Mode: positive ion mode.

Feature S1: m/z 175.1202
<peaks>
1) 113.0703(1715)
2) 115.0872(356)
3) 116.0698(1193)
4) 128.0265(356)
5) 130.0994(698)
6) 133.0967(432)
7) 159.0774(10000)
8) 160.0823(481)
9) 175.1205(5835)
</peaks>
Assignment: The ion is C6H15N4O2+. Much of the strong signal is not assigned to this ion. It comes off at 0.3 min.

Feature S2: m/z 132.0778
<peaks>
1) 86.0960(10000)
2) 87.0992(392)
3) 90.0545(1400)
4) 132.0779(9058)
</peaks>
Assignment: The ion is C4H10N3O2+. It comes off at 0.3 min.

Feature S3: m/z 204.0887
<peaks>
1) 84.0448(1771) C4H6NO+
2) 85.0281(972) C4H5O2+
3) 86.0958(4028) C5H12N+
4) 93.0425(1250)
5) 94.0669(798) C6H8N+
6) 102.0336(1459) C7H4N+
7) 117.0569(1180) C5H9O3+ (C3H5NO2 lost)
8) 118.0871(1423) C5H12NO2+ (C3H2O3 lost)
9) 120.0778(833)
10) 126.0561(10000) C6H8NO2+ (C2H6O3 lost)
11) 127.0637(1389)
12) 130.0511(1423) C5H8NO3+ (C3H6O2 lost)
13) 133.0616(1077)
14) 134.9997(1215)
15) 138.0568(8228) C7H8NO2+ (CH6O3 lost)
16) 144.0667(4792) C6H10NO3+ (C2H4O2 lost)
17) 145.0728(972)
18) 156.0717(1007)
19) 158.0229(1077)
20) 158.1357(1111)
21) 159.1146(1562)
22) 168.0675(4443) C8H10NO3+ (2 H2O lost)
23) 186.0762(8091) C8H12NO4+ (H2O lost)
24) 186.1181(798)
25) 187.1212(1493)
26) 188.0948(1215)
27) 195.1301(868)
28) 204.0869(7568) C8H14NO5+ precursor
</peaks>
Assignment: Tentatively N-acetylglucosamine, CC(=O)NC1C(O)OC(CO)C(O)C1O or a related isomer (C8H15NO6, [M+H-H2O]+). Class: Organooxygen compounds. It comes off at 0.4 min.
Candidates for C8H15NO6 [M+H-H2O]+, with the chance of each: N-acetylglucosamine, CC(=O)NC1C(O)OC(CO)C(O)C1O (0.10); N-Acetyl-D-Mannosamine, CC(=O)NC(C=O)C(O)C(O)C(O)CO (0.10); other (0.80)

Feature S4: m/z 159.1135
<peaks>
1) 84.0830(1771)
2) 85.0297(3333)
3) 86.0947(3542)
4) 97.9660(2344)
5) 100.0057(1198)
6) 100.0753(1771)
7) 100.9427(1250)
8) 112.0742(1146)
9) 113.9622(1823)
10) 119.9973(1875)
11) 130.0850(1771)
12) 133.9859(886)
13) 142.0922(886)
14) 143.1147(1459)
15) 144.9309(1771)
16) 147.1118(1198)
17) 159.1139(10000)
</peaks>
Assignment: Ion formula probably C7H15N2O2+. This scan alone may not settle the call. It comes off at 0.6 min.

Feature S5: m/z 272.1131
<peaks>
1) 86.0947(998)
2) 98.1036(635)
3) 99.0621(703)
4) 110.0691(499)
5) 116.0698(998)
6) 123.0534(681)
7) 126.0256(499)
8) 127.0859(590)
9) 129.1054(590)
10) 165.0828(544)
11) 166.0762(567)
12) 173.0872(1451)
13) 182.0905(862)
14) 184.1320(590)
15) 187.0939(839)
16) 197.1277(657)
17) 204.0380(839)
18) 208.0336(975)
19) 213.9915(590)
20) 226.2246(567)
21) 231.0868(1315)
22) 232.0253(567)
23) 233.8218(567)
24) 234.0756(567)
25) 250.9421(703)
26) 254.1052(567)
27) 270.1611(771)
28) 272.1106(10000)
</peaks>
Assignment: Ion formula probably C10H19NNaO6+. Another ion of the same compound would help confirm this. It comes off at 0.6 min.

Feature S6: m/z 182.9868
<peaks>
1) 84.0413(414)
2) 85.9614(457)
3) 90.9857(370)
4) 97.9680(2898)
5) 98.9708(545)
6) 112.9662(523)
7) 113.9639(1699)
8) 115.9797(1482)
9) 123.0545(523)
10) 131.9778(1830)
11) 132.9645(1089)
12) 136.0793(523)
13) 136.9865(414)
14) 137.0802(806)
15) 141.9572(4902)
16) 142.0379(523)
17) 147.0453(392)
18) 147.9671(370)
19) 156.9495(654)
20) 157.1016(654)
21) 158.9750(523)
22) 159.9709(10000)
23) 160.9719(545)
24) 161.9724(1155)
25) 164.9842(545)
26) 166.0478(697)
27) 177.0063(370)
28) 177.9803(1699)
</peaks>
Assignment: Likely inorganic or metal-containing ion. It comes off at 0.9 min.

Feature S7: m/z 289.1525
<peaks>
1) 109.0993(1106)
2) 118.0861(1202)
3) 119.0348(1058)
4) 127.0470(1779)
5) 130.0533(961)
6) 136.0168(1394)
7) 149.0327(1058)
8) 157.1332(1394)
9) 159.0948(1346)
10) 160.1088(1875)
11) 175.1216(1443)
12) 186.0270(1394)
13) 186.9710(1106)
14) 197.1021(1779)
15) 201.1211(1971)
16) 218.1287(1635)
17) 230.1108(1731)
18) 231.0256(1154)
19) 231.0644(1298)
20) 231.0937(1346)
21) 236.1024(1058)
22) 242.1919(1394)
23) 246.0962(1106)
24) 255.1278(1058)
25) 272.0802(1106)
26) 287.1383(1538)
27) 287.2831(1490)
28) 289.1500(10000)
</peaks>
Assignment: Ion formula probably C11H21N4O5+. This scan alone may not settle the call. It comes off at 0.9 min.

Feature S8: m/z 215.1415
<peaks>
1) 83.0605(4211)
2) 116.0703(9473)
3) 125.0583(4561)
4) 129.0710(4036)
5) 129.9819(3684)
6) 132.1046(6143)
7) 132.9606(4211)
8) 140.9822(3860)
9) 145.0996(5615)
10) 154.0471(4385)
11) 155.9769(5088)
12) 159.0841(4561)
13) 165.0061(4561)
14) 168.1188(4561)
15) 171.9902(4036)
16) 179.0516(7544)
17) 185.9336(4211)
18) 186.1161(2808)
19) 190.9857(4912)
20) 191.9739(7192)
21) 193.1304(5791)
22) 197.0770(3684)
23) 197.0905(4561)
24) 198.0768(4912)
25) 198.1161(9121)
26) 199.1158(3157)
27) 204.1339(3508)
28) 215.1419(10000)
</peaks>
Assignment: Ion formula probably C10H19N2O3+. This scan alone may not settle the call. Much of the strong signal is not assigned to this ion. It comes off at 1.1 min.

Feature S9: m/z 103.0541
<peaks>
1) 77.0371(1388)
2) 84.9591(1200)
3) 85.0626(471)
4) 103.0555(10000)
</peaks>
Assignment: The ion is C8H7+. May be an in-source fragment. It comes off at 1.2 min.

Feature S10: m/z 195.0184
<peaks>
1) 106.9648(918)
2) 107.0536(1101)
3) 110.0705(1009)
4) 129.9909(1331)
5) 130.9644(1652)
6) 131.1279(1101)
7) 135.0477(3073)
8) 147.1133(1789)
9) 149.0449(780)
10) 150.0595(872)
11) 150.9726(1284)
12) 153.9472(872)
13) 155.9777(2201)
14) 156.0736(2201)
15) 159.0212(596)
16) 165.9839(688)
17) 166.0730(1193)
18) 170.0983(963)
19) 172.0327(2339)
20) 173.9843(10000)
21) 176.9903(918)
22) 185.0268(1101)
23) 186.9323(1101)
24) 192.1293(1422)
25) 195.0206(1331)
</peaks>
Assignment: Likely inorganic or metal-containing ion. This scan alone may not settle the call. It comes off at 1.3 min.

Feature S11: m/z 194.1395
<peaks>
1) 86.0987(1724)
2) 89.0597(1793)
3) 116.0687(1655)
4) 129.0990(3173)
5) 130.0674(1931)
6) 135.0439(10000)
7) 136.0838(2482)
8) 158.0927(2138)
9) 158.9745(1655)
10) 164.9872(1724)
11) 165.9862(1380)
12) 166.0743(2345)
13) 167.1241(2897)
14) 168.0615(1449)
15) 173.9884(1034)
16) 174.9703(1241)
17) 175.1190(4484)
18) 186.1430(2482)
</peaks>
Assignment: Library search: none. No confident formula. Low-mass fragments fit 89.0597 C4H9O2+, 86.0987 C5H12N+. Often a marker: 89.0597 (polyethylene glycol unit), 86.0987 (leucine or isoleucine immonium); isomers are possible. It comes off at 1.5 min.

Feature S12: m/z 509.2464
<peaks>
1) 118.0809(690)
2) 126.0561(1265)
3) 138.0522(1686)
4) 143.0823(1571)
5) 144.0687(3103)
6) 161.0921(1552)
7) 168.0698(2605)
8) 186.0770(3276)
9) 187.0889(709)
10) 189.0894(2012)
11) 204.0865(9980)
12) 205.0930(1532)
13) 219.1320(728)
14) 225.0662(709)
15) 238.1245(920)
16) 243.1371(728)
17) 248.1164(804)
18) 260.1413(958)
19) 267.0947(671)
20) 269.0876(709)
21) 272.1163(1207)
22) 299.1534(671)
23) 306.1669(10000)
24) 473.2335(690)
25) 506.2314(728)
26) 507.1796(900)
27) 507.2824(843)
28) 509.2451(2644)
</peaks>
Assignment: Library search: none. No confident formula. Neutral losses: C8H13NO5 to 306.1669. It comes off at 1.6 min.

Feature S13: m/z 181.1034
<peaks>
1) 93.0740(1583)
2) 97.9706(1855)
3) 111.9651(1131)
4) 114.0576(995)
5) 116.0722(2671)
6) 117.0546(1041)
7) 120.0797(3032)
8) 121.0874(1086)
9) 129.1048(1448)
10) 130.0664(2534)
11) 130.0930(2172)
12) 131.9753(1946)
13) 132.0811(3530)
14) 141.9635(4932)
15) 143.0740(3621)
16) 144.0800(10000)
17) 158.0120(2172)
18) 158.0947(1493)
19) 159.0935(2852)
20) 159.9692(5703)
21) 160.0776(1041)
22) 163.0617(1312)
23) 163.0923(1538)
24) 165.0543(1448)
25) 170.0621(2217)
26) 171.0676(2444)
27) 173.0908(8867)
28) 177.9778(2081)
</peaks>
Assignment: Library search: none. No confident formula. Neutral losses: H2O to 163.0923. It comes off at 1.6 min.

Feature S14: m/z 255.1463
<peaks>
1) 83.0863(497) C6H11+
2) 84.0465(497) C4H6NO+
3) 84.0798(959) C5H10N+
4) 86.0951(1250) C5H12N+
5) 115.0091(599)
6) 133.0338(479)
7) 136.0790(959)
8) 148.0605(514)
9) 149.0732(445) C8H9N2O+
10) 167.1200(1318) C9H15N2O+ (C2H4N2O2 lost)
11) 171.0997(548)
12) 175.1237(497)
13) 185.0747(565)
14) 195.1133(10000) C10H15N2O2+ (CH4N2O lost)
15) 196.1142(753)
16) 210.1195(497)
17) 211.0714(462)
18) 213.1826(651)
19) 214.0567(531)
20) 229.1007(514)
21) 234.1435(616)
22) 237.2732(616)
23) 237.9722(1147)
24) 238.1193(7036) C11H16N3O3+ (NH3 lost)
25) 239.1243(908)
26) 242.8559(479)
27) 246.1452(462)
28) 255.1440(1849) C11H19N4O3+ precursor
</peaks>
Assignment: Ion formula probably C11H19N4O3+. It comes off at 1.6 min.

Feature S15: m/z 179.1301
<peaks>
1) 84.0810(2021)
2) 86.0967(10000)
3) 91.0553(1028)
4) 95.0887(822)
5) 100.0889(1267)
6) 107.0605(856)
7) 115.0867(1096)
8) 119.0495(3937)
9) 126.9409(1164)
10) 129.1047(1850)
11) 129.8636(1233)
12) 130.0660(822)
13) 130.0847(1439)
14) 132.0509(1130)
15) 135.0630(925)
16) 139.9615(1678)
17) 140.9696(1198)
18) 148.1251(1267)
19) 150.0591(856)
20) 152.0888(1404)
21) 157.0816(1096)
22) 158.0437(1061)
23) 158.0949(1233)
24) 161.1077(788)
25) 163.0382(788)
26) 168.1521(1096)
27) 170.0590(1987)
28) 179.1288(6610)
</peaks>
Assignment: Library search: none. No confident formula. Low-mass fragments fit 86.0967 C5H12N+, 84.0810 C5H10N+. Often a marker: 86.0967 (leucine or isoleucine immonium), 84.0810 (lysine or pipecolate immonium); isomers are possible. It comes off at 1.7 min.

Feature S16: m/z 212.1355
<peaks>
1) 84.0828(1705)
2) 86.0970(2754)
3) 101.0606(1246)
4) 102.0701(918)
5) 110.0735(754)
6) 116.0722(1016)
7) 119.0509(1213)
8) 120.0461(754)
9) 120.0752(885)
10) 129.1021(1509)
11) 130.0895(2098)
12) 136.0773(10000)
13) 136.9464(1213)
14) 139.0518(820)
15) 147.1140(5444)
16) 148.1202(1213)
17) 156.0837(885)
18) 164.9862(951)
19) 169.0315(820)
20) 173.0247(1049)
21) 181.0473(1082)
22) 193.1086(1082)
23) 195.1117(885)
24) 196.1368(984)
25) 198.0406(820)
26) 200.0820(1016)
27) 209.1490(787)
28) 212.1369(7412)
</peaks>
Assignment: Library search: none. No confident formula. Low-mass fragments fit 86.0970 C5H12N+. Often a marker: 86.0970 (leucine or isoleucine immonium); isomers are possible. It comes off at 1.7 min.

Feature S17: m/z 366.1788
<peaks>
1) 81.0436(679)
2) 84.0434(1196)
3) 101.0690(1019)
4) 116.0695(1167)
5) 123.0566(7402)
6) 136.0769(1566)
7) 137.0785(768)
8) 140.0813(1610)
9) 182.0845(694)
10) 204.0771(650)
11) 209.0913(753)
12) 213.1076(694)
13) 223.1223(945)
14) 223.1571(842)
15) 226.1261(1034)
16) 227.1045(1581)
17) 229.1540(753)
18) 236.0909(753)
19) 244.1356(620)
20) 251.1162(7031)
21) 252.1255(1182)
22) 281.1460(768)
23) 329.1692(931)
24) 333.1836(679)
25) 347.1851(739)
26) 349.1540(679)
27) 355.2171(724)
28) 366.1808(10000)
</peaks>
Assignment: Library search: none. Candidate ion formulas, none certain: C14H29N3O6P+ (88% of fragment height). Low-mass fragments fit 116.0695 C5H10NO2+. It comes off at 1.7 min.

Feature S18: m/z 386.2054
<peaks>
1) 86.0960(792) C5H12N+
2) 112.0510(1257) C4H6N3O+
3) 126.0629(354)
4) 127.0867(400) C6H11N2O+
5) 138.0706(475)
6) 141.1041(1871) C7H13N2O+
7) 147.0583(540)
8) 169.0976(764) C8H13N2O2+
9) 170.1061(512)
10) 173.0940(10000) C7H13N2O3+
11) 186.1257(2412) C8H16N3O2+
12) 190.0641(3687)
13) 191.0737(354)
14) 195.0915(577) C13H11N2+
15) 195.2215(354)
16) 209.1345(475)
17) 214.1189(875) C9H16N3O3+
18) 217.1205(400) C9H17N2O4+
19) 242.1974(363)
20) 258.0608(466)
21) 272.1541(345)
22) 301.1235(372)
23) 322.1404(484) C15H20N3O5+ (CH8N2O lost)
24) 337.0860(345)
25) 337.2105(354)
26) 348.1613(391)
27) 370.2011(382)
28) 371.7861(335)
</peaks>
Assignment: C16H28N5O6+; most likely C16H27N5O6 as [M+H]+. No structure assigned. This scan alone may not settle the call. It comes off at 1.7 min.
Candidates for C16H27N5O6 [M+H]+, with the chance of each: CC(C)C(NC(=O)C(N)CC(N)=O)C(=O)N1CCCC1C(=O)NCC(=O)O (in silico) (0.06); CC(C)C(NC(=O)C(N)CC(N)=O)C(=O)NCC(=O)N1CCCC1C(=O)O (in silico) (0.04); other (0.90)

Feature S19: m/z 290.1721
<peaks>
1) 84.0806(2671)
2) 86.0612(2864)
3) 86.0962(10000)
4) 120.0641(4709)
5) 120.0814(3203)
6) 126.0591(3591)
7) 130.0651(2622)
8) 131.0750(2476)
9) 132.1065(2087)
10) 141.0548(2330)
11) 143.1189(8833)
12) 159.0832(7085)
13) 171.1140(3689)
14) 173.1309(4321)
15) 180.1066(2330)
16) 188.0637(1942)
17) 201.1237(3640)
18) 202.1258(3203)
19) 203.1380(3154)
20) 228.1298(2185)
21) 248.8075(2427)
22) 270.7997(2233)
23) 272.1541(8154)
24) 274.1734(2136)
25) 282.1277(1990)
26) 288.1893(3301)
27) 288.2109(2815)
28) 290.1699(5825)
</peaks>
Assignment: The ion is C12H24N3O5+. This scan alone may not settle the call. It comes off at 1.7 min.

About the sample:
Sample origin: Mus musculus
Instrument: maXis
Preparation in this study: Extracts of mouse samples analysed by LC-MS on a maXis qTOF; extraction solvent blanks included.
Genotype: Rag1 knockout
Model: MUP-uPA
Title: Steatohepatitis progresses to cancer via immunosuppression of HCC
